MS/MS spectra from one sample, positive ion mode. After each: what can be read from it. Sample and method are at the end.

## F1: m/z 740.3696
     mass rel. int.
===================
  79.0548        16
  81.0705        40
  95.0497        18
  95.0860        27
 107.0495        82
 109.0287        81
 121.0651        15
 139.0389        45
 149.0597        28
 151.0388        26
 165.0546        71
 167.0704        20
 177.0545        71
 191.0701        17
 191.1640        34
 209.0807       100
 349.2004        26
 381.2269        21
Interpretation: By mass alone: 151.0388 C8H7O3+, 139.0389 C7H7O3+, 121.0651 C8H9O+, 109.0287 C6H5O2+, 107.0495 C7H7O+, 95.0860 C7H11+, 95.0497 C6H7O+, 81.0705 C6H9+, 79.0548 C6H7+. Ranked ion formulas (unconfirmed): C46H50N3O6+ (97% of fragment height). Collision energy 27.5.

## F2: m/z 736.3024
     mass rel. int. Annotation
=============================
  79.0549         8   C6H7+
  91.0547         9   C7H7+
  93.0705        20   C7H9+
  95.0497        12  C6H7O+
 107.0860         9  C8H11+
 119.0495         9  C8H7O+
 135.0805        31 C9H11O+
 137.0598        30 C8H9O2+
 137.0961        29 C9H13O+
 147.0441        22 C9H7O2+
 153.0910        19 C9H13O2+
 163.0754        52 C10H11O2+
 179.0704        15 C10H11O3+
 181.0860       100 C10H13O3+
 199.0968        10 C10H15O4+
 325.1281        27 C16H21O7+
 343.1387        30 C16H23O8+
 359.1489        11 C20H23O6+
Interpretation: C32H50NO18+; most likely C32H46O18 as [M+NH4]+. No structure assigned. (p = 0.83). Collision energy 27.5.

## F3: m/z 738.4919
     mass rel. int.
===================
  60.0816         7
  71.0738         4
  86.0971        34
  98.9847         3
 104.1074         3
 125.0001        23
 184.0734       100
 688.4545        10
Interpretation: Ranked ion formulas (unconfirmed): C37H73NO11P+ (86% of fragment height); C42H69NNaO8+ (86% of fragment height). If C37H73NO11P+: fragment formulas: 688.4545 C36H67NO9P+, 184.0734 C5H15NO4P+, 125.0001 C2H6O4P+, 86.0971 C5H12N+, 60.0816 C3H10N+. Collision energy 27.5.

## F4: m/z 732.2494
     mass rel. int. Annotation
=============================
  81.0342         4  C5H5O+
  89.0391         4
 107.0495         3
 117.0337         5  C8H5O+
 135.0441        12 C8H7O2+
 145.0285        10 C9H5O2+
 163.0389       100 C9H7O3+
 181.0495         5 C9H9O4+
 307.0813         3
 325.0916         7 C15H17O8+
 355.1541         6 C21H23O5+
 373.1647         2
Interpretation: C35H42NO16+; most likely C35H38O16 as [M+NH4]+. No structure assigned. (p = 0.72). Collision energy 27.5.

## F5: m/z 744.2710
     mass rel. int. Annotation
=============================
  79.0549         6   C6H7+
  91.0548        11   C7H7+
 107.0495        30  C7H7O+
 109.0651         8  C7H9O+
 119.0495        22  C8H7O+
 147.0440       100 C9H7O2+
 165.0549        18 C9H9O3+
 167.0704        30 C9H11O3+
 177.0546         6 C10H9O3+
 209.0806        18 C11H13O4+
 231.0618         6
 253.0860        14 C16H13O3+
 267.1015         8 C17H15O3+
 295.0966         9 C18H15O4+
 305.0803         7
 323.0913        17 C19H15O5+
 355.1173        13 C20H19O6+
 547.1819        10 C27H31O12+
Interpretation: C33H46NO18+; most likely C33H42O18 as [M+NH4]+. No structure assigned. (p = 0.84). Collision energy 27.5.

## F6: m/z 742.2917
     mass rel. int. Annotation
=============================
  81.0342        35  C5H5O+
  95.0497        51  C6H7O+
  97.0289        25 C5H5O2+
 107.0495        34  C7H7O+
 109.0288        94 C6H5O2+
 117.0702        41   C9H9+
 121.0286        52 C7H5O2+
 125.0235        28 C6H5O3+
 127.0391        37 C6H7O3+
 145.0648        52 C10H9O+
 163.0754        38 C10H11O2+
 173.0598        48 C11H9O2+
 191.0702       100 C11H11O3+
 209.0808        41 C11H13O4+
 219.0651        30 C12H11O4+
 237.0756        34 C12H13O5+
 363.1072        84 C18H19O8+
 381.1177        30 C18H21O9+
Interpretation: C34H48NO17+; most likely C34H44O17 as [M+NH4]+. No structure assigned. (p = 0.75). Collision energy 27.5.

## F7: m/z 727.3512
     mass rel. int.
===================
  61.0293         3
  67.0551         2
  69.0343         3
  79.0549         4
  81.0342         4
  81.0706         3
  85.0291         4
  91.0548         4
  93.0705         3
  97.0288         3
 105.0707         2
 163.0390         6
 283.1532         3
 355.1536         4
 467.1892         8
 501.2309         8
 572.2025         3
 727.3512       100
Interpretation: By mass alone: 97.0288 C5H5O2+, 93.0705 C7H9+, 91.0548 C7H7+. Commonly read as 91.0548 (benzyl or tropylium), though other structures fit. Collision energy 27.5.

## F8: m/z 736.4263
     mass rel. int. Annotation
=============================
  69.0342        19  C4H5O+
  73.0291         6 C3H5O2+
  85.0290        56 C4H5O2+
  97.0289        77 C5H5O2+
 115.0392        50 C5H7O3+
 119.0857         9  C9H11+
 127.0389         9 C6H7O3+
 131.0854         3
 133.1010         4
 145.1012         5 C11H13+
 157.0495       100 C7H9O4+
 159.1165         4
 171.1167         4
 173.1325         3
 175.0600        88 C7H11O5+
 431.2945         6
 449.3046        22 C30H41O3+
 467.3155         7 C30H43O4+
Interpretation: C39H62NO12+; most likely C39H58O12 as [M+NH4]+. No structure assigned. (p = 0.85). Collision energy 27.5.
Possible structures for C39H58O12 [M+NH4]+ (probability): CC(=O)OC1C(OC2CCC34CC35CC(OC(C)=O)C3(C)C(C(C)CC(=O)C6OC6(C)C)C(=O)C(O)C3(C)C5CCC4C2(C)C)OCC(O)C1O: 0.05; 2'-O-Acetylactein, CC(=O)OC1C(OC2CCC34CC35CC(OC(C)=O)C3(C)C6C(C)CC7(OC6CC3(C)C5CCC4C2(C)C)OC(O)C2(C)OC72)OCC(O)C1O: 0.05; something else: 0.90

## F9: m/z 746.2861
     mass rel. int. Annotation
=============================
  79.0549         7   C6H7+
  95.0496        10  C6H7O+
  97.0287         6 C5H5O2+
 107.0495        18  C7H7O+
 109.0288        21 C6H5O2+
 111.0807        10 C7H11O+
 127.0391        60 C6H7O3+
 139.0390        29 C7H7O3+
 149.0597         7 C9H9O2+
 151.0391        11 C8H7O3+
 151.0751         5 C9H11O2+
 165.0547        25 C9H9O3+
 167.0705         7 C9H11O3+
 177.0547        17 C10H9O3+
 179.0703        13 C10H11O3+
 197.0809       100 C10H13O4+
 209.0808        20 C11H13O4+
 359.1334        13 C16H23O9+
Interpretation: C33H48NO18+; most likely C33H44O18 as [M+NH4]+. No structure assigned. (p = 0.72). Collision energy 27.5.
Possible structures for C33H44O18 [M+NH4]+ (probability): C=CC1C(OC2OC(CO)C(O)C(O)C2O)OC=C(C(=O)OC)C1CC1OCC2OC(OC3OC=C4C(=O)OCCC4C3C=C)C(O)C(O)C2O1: 0.18; something else: 0.82

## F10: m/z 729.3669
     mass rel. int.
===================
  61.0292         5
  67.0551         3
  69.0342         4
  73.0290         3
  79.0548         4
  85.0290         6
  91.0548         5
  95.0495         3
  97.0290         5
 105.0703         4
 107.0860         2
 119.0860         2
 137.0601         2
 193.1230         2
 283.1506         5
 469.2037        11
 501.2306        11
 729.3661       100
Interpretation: By mass alone: 137.0601 C8H9O2+, 119.0860 C9H11+, 107.0860 C8H11+, 105.0703 C8H9+, 97.0290 C5H5O2+, 95.0495 C6H7O+, 91.0548 C7H7+, 85.0290 C4H5O2+, 79.0548 C6H7+, 73.0290 C3H5O2+. Commonly read as 91.0548 (benzyl or tropylium), though other structures fit. Collision energy 27.5.

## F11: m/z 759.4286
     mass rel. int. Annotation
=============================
  61.0292         3 C2H5O2+
  67.0550         4   C5H7+
  69.0343         2  C4H5O+
  73.0292         2 C3H5O2+
  79.0549         4   C6H7+
  81.0706         3   C6H9+
  85.0290         3 C4H5O2+
  91.0547         4   C7H7+
  93.0705         6   C7H9+
  95.0861         2  C7H11+
  97.0289         3 C5H5O2+
 105.0704         3   C8H9+
 119.0858         2  C9H11+
 147.1173         2 C11H15+
 243.0840         3 C9H16NaO6+
 465.2101         8 C22H34NaO9+
 535.2869         4
 759.4280       100 C40H64NaO12+ precursor
Interpretation: C40H64NaO12+; most likely C40H64O12 as [M+Na]+. No structure assigned. (p = 0.74). Collision energy 27.5.

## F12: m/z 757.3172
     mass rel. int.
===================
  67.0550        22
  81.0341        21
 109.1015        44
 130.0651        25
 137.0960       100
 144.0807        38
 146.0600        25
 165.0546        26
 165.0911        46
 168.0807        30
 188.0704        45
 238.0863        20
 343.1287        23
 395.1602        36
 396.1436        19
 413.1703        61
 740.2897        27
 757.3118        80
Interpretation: By mass alone: 146.0600 C9H8NO+, 144.0807 C10H10N+, 137.0960 C9H13O+, 130.0651 C9H8N+, 109.1015 C8H13+, 81.0341 C5H5O+. Commonly read as 130.0651 (indole methylene), though other structures fit. Collision energy 27.5.

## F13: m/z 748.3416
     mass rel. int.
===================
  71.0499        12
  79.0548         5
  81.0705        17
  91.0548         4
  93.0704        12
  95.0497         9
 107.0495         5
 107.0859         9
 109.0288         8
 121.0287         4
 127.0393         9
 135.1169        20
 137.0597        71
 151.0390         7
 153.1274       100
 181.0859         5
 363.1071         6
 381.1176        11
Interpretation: By mass alone: 153.1274 C10H17O+, 135.1169 C10H15+, 127.0393 C6H7O3+, 109.0288 C6H5O2+, 107.0859 C8H11+, 95.0497 C6H7O+, 93.0704 C7H9+, 81.0705 C6H9+. Ranked ion formulas (unconfirmed): C38H51N3NaO11+ (95% of fragment height). Collision energy 27.5.

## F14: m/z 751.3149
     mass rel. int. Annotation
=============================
 138.0289         2
 145.0259         3 C7H6NaO2+
 163.0374         4 C7H8NaO3+
 185.0426         2 C6H10NaO5+
 351.0686         3 C14H16NaO9+
 381.0790        39 C15H18NaO10+
 382.0838         3
 383.0946        28 C15H20NaO10+
 384.0994         2
 419.0945         4 C18H20NaO10+
 421.1075         3
 451.1212         6 C19H24NaO11+
 453.1355         4
 519.2209        10 C25H36NaO10+
 589.2570         3
 613.1737        52 C25H34NaO16+
 615.1887        12
 751.3137       100 C35H52NaO16+ precursor
Interpretation: Tentative composition C35H52NaO16+. (p = 0.83). Collision energy 27.5.

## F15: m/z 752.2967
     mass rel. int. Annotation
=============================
  81.0706        29   C6H9+
  95.0860         8  C7H11+
 105.0703        13   C8H9+
 109.0651        58  C7H9O+
 119.0493        12  C8H7O+
 123.0806        11 C8H11O+
 133.0649        17  C9H9O+
 137.0597        52 C8H9O2+
 147.0440        25 C9H7O2+
 151.0754        39 C9H11O2+
 161.0596        12 C10H9O2+
 179.0702       100 C10H11O3+
 197.0808        91 C10H13O4+
 215.0910        10 C10H15O5+
 323.1124        11 C16H19O7+
 341.1229        30 C16H21O8+
 359.1333        33 C16H23O9+
 375.1436        14 C20H23O7+
Interpretation: C32H50NO19+; most likely C32H46O19 as [M+NH4]+. No structure assigned. (p = 0.83). Collision energy 27.5.
Possible structures for C32H46O19 [M+NH4]+ (probability): CC1CC(OC(=O)C2=COC(OC3OC(CO)C(O)C(O)C3O)C3C2CCC3(C)O)C2C(C(=O)O)=COC(OC3OC(CO)C(O)C(O)C3O)C12: 0.18; CC1C(O)CC2C(C(=O)O)=COC(OC3OC(COC(=O)C4=COC(OC5OC(CO)C(O)C(O)C5O)C5C4CC(O)C5C)C(O)C(O)C3O)C21: 0.15; something else: 0.67

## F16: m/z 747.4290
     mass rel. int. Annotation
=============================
  79.0550         1   C6H7+
 107.0868         1
 273.2796         1 C17H37O2+
 317.0836         1
 326.2674         1
 333.0811         3
 335.0946         7 C11H20NaO10+
 469.2047        15 C21H34NaO10+
 747.4286       100 C39H64NaO12+ precursor
Interpretation: Tentative composition C39H64NaO12+. (p = 0.83). Collision energy 27.5.

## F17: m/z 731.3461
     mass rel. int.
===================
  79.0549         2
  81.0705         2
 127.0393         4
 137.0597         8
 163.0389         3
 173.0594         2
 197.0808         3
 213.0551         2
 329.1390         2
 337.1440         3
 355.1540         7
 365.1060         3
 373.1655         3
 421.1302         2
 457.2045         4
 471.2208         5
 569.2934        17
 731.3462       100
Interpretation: Losses from the precursor: C6H10O5 to 569.2934. By mass alone: 127.0393 C6H7O3+. Collision energy 27.5.

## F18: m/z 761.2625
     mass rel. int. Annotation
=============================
 138.0288         2
 167.0314         2 C6H8NaO4+
 171.0051         2
 186.0651         4
 221.0422         3 C9H10NaO5+
 263.0532         1
 291.0825         1
 331.1155         4 C16H20NaO6+
 349.1259         5 C16H22NaO7+
 365.0841         5 C15H18NaO9+
 403.1388         2 C21H23O8+
 497.1423         4 C24H26NaO10+
 498.1489         2
 529.1680        42 C25H30NaO11+
 530.1714         2
 567.1841         2 C28H32NaO11+
 599.2104         5 C29H36NaO12+
 761.2620       100 C35H46NaO17+ precursor
Interpretation: Tentative composition C35H46NaO17+. (p = 0.75). Collision energy 27.5.
Possible structures for C35H46O17 [M+Na]+ (probability): C=CCc1ccc(OC2OC(COC(=O)CC=CC3C(C(=O)OC)=COC(OC4OC(CO)C(O)C(O)C4O)C3C=C)C(O)C(O)C2O)c(OC)c1: 0.14; something else: 0.86

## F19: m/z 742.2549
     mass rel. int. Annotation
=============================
  79.0549         4   C6H7+
  89.0391         5   C7H5+
  95.0496         6  C6H7O+
 107.0495        10  C7H7O+
 109.0287         9 C6H5O2+
 117.0337         7  C8H5O+
 135.0441        22 C8H7O2+
 139.0388         5 C7H7O3+
 145.0284        13 C9H5O2+
 159.0442         4 C10H7O2+
 163.0389       100 C9H7O3+
 165.0546        47 C9H9O3+
 167.0703         4 C9H11O3+
 177.0546        10 C10H9O3+
 191.0702        10 C11H11O3+
 209.0807        12 C11H13O4+
 319.0809         4
 531.1495        14 C26H27O12+
Interpretation: C33H44NO18+; most likely C33H40O18 as [M+NH4]+. No structure assigned. (p = 0.83). Collision energy 27.5.

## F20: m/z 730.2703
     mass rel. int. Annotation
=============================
  81.0342         3
  89.0391         4   C7H5+
 117.0338         6  C8H5O+
 135.0441        13 C8H7O2+
 145.0284        10 C9H5O2+
 163.0389       100 C9H7O3+
 181.0494         4 C9H9O4+
 233.0808         3
 307.0809         4
 325.0915         7 C15H17O8+
Interpretation: C36H44NO15+; most likely C36H40O15 as [M+NH4]+. No structure assigned. (p = 0.72). Collision energy 27.5.

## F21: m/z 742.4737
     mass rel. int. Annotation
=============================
  67.0551        19   C5H7+
  69.0343        31  C4H5O+
  79.0549        28   C6H7+
  81.0706        32   C6H9+
  85.0291        24 C4H5O2+
  87.0447        15 C4H7O2+
  91.0548        29   C7H7+
  93.0705       100   C7H9+
  95.0861        22  C7H11+
  97.0288        22 C5H5O2+
 105.0703        24   C8H9+
 107.0859       100  C8H11+
 115.0394        27 C5H7O3+
 119.0858        15  C9H11+
 121.1014        17  C9H13+
 133.0497        26 C5H9O4+
 133.1012        14 C10H13+
 135.1169        76 C10H15+
Interpretation: C39H68NO12+; most likely C39H64O12 as [M+NH4]+. No structure assigned. (p = 0.83). Collision energy 27.5.

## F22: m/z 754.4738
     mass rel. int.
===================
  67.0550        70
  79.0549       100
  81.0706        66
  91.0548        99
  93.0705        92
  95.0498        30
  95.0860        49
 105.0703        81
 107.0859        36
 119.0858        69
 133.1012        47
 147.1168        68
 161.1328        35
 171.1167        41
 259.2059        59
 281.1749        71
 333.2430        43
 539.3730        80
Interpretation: By mass alone: 171.1167 C13H15+, 161.1328 C12H17+, 147.1168 C11H15+, 133.1012 C10H13+, 119.0858 C9H11+, 107.0859 C8H11+, 105.0703 C8H9+, 95.0860 C7H11+, 95.0498 C6H7O+, 93.0705 C7H9+, 91.0548 C7H7+. Commonly read as 91.0548 (benzyl or tropylium), though other structures fit. Collision energy 27.5.

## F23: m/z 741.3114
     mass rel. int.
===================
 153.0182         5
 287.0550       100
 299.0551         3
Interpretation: Ranked ion formulas (unconfirmed): C39H49O14+ (95% of fragment height). The first would be C39H48O14 as [M+H]+. If C39H49O14+: main product ions: 287.0550 C15H11O6+, 153.0182 C7H5O4+. Collision energy 27.5.

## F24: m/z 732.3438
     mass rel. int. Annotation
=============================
  69.0343        14  C4H5O+
  81.0341        20  C5H5O+
  81.0705        15   C6H9+
  95.0496        54  C6H7O+
 107.0495        28  C7H7O+
 109.0287        66 C6H5O2+
 121.0286        34 C7H5O2+
 123.0443        20 C7H7O2+
 127.0391       100 C6H7O3+
 145.0649        18 C10H9O+
 151.0390        52 C8H7O3+
 167.0339        15 C8H7O4+
 185.0444        16 C8H9O5+
 191.0700        19 C11H11O3+
 255.0863        22 C12H15O6+
 363.1071        70 C18H19O8+
 381.1177        90 C18H21O9+
 543.1705        16 C24H31O14+
Interpretation: Tentative composition C34H54NO16+. (p = 0.86). Collision energy 27.5.

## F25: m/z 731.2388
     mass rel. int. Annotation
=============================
  69.0342         7  C4H5O+
  79.0549         8   C6H7+
  95.0496        56  C6H7O+
  97.0288        11 C5H5O2+
 107.0495        53  C7H7O+
 109.0287        36 C6H5O2+
 121.0649        10  C8H9O+
 123.0442        14 C7H7O2+
 125.0235        45 C6H5O3+
 149.0597        20 C9H9O2+
 151.0389        94 C8H7O3+
 153.0547         9 C8H9O3+
 163.0389         9 C9H7O3+
 177.0546        34 C10H9O3+
 195.0651       100 C10H11O4+
 213.0753         8 C10H13O5+
 339.1067        10
 357.1175        18
Interpretation: C32H43O19+; most likely C32H42O19 as [M+H]+. No structure assigned. (p = 0.87). Collision energy 27.5.
